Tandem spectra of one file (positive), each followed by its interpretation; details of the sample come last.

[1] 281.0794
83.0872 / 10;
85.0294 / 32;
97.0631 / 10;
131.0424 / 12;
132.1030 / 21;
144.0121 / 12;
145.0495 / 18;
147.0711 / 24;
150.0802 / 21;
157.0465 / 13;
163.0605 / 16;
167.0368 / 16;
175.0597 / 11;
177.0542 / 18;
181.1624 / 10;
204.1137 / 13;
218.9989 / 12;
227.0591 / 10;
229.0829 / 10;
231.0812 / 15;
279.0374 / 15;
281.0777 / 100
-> Tentative composition C15H14NaO4+. This scan alone may not settle the call. Some main peaks are unassigned, so the spectrum may be mixed. tR 0.4 min.

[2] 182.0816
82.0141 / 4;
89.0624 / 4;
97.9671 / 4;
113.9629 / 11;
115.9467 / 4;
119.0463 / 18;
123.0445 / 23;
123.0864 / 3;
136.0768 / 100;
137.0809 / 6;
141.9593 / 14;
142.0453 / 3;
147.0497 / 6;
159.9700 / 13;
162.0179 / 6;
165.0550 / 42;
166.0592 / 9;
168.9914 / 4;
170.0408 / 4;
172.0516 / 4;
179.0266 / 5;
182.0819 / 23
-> The ion is C9H12NO3+. This scan alone may not settle the call. tR 0.4 min.

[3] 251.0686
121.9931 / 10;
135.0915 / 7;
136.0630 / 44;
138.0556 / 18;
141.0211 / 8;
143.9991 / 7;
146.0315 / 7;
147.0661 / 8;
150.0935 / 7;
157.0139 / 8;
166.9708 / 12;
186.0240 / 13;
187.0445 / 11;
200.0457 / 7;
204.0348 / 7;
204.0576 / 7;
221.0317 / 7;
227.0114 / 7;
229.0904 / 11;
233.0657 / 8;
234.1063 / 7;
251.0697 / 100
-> Fragments with one fitting formula: 157.0139 C6H5O5+, 138.0556 C7H8NO2+, 135.0915 C8H11N2+. tR 0.4 min.

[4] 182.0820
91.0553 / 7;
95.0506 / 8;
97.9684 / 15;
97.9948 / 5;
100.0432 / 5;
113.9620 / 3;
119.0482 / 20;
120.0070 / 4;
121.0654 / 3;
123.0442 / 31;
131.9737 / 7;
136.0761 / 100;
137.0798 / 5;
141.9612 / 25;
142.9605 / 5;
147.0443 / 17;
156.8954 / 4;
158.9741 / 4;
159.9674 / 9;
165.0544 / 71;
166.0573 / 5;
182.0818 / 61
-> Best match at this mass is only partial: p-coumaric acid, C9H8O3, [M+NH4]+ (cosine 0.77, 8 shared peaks). Ranked ion formulas (unconfirmed): C9H12NO3+ 0.81. Top candidate: [M+H]+ of C9H11NO3. Under C9H12NO3+: main product ions: 165.0544 C9H9O3+, 147.0443 C9H7O2+, 136.0761 C8H10NO+, 123.0442 C7H7O2+, 91.0553 C7H7+. Precursor loses NH3 to 165.0544, H2O + NH3 to 147.0443, CH2O2 to 136.0761. tR 0.4 min.

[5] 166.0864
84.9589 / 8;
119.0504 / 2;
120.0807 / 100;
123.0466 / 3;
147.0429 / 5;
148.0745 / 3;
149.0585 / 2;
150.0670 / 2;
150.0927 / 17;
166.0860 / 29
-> C9H12NO2+; most likely C9H11NO2 as [M+H]+. No structure assigned. This scan alone may not settle the call. Estimated probability 0.88. tR 0.5 min.
Structure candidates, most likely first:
Cinnamic acid, O=C(O)C=Cc1ccccc1 as [M+NH4]+: 9%
Phenylalanine, NC(Cc1ccccc1)C(=O)O as [M+H]+: 6%
not listed: 85%
Peaks:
120.0807: C8H10N+ (loss of CH2O2)
166.0860: C9H12NO2+ precursor

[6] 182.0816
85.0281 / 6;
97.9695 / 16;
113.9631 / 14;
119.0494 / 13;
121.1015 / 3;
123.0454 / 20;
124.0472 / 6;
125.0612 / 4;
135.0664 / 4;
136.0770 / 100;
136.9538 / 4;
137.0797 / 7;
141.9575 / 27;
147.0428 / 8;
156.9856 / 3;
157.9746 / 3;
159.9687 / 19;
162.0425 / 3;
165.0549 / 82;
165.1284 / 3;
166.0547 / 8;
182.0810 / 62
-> The ion is C9H12NO3+. This scan alone may not settle the call. tR 0.5 min.

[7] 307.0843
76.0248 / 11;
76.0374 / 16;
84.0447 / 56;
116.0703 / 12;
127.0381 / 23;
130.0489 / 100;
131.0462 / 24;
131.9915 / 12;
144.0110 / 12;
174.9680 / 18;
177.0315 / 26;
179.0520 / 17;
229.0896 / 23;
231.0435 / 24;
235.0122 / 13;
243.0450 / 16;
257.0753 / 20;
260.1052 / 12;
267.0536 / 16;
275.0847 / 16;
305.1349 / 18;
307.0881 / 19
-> Fragments with one fitting formula: 116.0703 C5H10NO2+, 84.0447 C4H6NO+. Commonly read as 84.0447 (glutamate or glutamine fragment), though other structures fit. tR 0.5 min.

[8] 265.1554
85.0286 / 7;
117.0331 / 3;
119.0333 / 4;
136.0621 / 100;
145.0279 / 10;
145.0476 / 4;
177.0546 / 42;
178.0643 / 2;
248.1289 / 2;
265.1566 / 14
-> The ion is C14H21N2O3+. tR 0.5 min.

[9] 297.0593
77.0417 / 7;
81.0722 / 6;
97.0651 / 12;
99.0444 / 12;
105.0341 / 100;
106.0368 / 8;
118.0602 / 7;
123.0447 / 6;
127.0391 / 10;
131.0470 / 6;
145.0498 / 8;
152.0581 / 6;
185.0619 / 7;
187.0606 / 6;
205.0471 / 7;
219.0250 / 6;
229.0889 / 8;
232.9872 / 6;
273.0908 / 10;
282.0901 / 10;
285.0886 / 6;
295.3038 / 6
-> C17H13O3S+; most likely C17H12O3S as [M+H]+. No structure assigned. This scan alone may not settle the call. Estimated probability 0.75. tR 0.5 min.
Peaks:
99.0444: C5H7O2+
105.0341: C7H5O+
123.0447: C7H7O2+
127.0391: C6H7O3+

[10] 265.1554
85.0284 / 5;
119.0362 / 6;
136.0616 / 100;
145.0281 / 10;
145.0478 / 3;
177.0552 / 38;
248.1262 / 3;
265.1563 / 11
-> The ion is C14H21N2O3+. Some main peaks are unassigned, so the spectrum may be mixed. tR 0.5 min.

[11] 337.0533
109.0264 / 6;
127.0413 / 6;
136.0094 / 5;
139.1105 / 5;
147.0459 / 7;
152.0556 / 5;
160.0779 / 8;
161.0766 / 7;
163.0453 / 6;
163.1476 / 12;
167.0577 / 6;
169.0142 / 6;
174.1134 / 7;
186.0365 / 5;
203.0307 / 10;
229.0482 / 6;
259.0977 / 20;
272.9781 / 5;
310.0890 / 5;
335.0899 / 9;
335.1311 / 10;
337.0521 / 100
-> Tentative composition C13H14NaO9+. Another ion of the same compound would help confirm this. tR 0.5 min.

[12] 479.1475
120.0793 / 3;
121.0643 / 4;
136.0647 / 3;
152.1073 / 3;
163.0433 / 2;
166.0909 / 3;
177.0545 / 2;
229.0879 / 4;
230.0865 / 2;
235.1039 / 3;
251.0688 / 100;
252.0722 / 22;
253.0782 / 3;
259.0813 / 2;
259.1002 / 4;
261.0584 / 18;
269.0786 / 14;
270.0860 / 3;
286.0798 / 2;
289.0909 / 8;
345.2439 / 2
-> The ion is C28H24NaO6+. This scan alone may not settle the call. Estimated probability 0.96. tR 0.5 min.
Peaks:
121.0643: C8H9O+
251.0688: C14H12NaO3+
269.0786: C14H14NaO4+

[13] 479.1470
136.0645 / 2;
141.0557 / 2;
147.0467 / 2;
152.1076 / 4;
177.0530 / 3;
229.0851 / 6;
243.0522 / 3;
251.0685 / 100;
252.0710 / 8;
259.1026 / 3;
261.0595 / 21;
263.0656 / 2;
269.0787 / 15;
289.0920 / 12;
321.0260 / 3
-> The ion is C28H24NaO6+. This scan alone may not settle the call. Estimated probability 0.96. tR 0.5 min.
Peaks:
251.0685: C14H12NaO3+
269.0787: C14H14NaO4+

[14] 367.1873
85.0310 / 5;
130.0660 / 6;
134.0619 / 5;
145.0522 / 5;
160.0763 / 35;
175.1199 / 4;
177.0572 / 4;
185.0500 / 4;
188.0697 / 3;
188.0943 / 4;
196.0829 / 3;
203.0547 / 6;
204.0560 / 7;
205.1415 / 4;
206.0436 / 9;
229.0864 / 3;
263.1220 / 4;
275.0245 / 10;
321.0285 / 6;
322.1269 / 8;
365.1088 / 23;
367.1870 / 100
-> The ion is C18H27N2O6+. This scan alone may not settle the call. tR 0.5 min.

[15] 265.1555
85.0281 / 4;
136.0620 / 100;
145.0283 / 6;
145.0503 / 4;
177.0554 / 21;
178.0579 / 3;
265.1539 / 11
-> The ion is C14H21N2O3+. tR 0.5 min.

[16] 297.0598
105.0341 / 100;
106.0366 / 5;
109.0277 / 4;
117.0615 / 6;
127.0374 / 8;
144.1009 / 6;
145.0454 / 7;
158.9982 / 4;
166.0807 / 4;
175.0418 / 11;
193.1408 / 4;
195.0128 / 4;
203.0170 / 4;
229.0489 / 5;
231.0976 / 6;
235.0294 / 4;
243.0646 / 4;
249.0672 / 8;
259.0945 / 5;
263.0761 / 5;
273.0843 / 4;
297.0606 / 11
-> Tentative composition C17H13O3S+. This scan alone may not settle the call. Estimated probability 0.66. tR 0.6 min.
Peaks:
105.0341: C7H5O+
109.0277: C6H5O2+
297.0606: C17H13O3S+ precursor

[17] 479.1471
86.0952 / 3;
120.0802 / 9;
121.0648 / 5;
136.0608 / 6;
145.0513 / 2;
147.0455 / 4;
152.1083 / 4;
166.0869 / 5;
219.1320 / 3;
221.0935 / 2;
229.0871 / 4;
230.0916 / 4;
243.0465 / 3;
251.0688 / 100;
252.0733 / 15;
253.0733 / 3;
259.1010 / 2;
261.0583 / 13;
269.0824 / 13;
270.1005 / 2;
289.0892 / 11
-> The ion is C28H24NaO6+. This scan alone may not settle the call. Estimated probability 0.96. tR 0.6 min.
Peaks:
121.0648: C8H9O+
251.0688: C14H12NaO3+

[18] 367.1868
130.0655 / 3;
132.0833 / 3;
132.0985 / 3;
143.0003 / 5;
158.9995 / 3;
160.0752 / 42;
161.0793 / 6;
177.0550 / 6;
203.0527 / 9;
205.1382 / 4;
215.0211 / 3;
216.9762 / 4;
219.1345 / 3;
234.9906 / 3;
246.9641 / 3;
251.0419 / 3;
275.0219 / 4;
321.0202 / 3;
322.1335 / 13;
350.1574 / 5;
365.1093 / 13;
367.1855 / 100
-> Tentative composition C18H27N2O6+. tR 0.6 min.

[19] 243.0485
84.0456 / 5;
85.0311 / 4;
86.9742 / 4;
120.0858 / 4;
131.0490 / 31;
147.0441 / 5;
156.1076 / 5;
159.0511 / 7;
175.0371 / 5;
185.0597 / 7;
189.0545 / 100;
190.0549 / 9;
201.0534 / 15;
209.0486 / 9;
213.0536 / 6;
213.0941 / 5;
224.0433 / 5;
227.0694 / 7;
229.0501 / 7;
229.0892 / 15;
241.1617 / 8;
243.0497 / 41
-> The ion is C8H12NaO7+. Possibly formed in the source. Some main peaks are unassigned, so the spectrum may be mixed. tR 0.6 min.

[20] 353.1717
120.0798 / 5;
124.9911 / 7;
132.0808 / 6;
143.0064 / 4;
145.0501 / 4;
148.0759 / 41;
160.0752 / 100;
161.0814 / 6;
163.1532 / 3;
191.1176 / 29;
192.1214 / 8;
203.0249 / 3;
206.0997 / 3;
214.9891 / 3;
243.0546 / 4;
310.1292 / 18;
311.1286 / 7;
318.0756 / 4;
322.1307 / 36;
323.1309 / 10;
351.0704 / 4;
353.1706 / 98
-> [M+H]+ of C17H24N2O6; a weak lead is CNCCc1c[nH]c2ccc(OC3OC(CO)C(O)C(O)C3O)cc12 or something close to it. Class: Organooxygen compounds. Estimated probability 0.61. tR 0.6 min.
Structure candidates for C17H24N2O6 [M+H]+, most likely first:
CNCCc1c[nH]c2ccc(OC3OC(CO)C(O)C(O)C3O)cc12: 61%
CNCCc1c[nH]c2cc(OC3OC(CO)C(O)C(O)C3O)ccc12 (in silico): 3%
not listed: 36%
Peaks:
132.0808: C9H10N+
148.0759: C9H10NO+
160.0752: C10H10NO+
191.1176: C11H15N2O+
310.1292: C15H20NO6+ (loss of C2H5N)
353.1706: C17H25N2O6+ precursor

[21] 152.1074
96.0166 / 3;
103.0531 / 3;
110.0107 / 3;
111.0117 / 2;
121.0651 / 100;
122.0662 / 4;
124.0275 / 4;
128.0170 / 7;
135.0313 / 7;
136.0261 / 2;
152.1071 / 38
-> The ion is C9H14NO+. This scan alone may not settle the call. Estimated probability 0.98. tR 0.6 min.
Peaks:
121.0651: C8H9O+ (loss of CH5N)
152.1071: C9H14NO+ precursor

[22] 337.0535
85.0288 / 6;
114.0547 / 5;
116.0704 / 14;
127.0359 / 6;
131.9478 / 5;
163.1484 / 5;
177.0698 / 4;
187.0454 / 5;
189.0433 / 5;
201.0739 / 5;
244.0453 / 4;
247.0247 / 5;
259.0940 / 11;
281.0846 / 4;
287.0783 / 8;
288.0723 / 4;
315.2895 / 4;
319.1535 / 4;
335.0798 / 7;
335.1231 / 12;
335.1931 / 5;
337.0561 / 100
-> Fragments with one fitting formula: 116.0704 C5H10NO2+, 114.0547 C5H8NO2+, 85.0288 C4H5O2+. tR 0.6 min.

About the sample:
Organism or sample type: Citrus sinensis
Acquired on: maXis 4G
Preparation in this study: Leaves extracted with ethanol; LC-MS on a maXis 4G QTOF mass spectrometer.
Extract: ethanol
Material: leaf
Method: maXis 4G LC-MS
Title: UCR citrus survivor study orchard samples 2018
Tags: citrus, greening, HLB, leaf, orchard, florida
